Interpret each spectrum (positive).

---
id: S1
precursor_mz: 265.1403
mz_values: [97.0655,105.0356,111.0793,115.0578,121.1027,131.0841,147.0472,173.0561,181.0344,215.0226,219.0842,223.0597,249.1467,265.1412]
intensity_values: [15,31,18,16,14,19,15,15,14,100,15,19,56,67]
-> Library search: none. Formula: undetermined. RT 3.7 min.

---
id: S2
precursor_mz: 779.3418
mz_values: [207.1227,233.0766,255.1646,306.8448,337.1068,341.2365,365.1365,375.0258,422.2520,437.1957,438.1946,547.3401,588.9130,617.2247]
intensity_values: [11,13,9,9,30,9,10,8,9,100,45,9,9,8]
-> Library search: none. Formula: undetermined. RT 6.1 min.

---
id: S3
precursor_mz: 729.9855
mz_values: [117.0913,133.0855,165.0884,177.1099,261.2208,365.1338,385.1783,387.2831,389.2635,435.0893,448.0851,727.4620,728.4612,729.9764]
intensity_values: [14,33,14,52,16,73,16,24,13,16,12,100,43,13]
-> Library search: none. Formula: undetermined. Small ions: 117.0913 C6H13O2+. RT 7.2 min.

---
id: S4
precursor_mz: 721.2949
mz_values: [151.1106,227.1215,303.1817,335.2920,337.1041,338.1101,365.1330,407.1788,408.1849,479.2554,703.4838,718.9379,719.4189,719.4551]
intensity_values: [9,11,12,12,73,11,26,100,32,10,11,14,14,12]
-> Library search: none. Tentative formulas, best first: C39H49N2O7S2+ 0.31. RT 8.1 min.

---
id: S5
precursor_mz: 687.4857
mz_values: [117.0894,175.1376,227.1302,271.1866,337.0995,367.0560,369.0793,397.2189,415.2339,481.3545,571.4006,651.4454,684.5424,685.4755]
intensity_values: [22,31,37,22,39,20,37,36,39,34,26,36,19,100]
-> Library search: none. Formula: undetermined. RT 9.1 min.

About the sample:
Organism: Homo sapiens
Mass spectrometer: maXis
Study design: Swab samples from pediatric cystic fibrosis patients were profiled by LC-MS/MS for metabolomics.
Clinical group: pediatric cystic fibrosis
Method: maXis LC-MS/MS
Data set: Pediatric CF samples
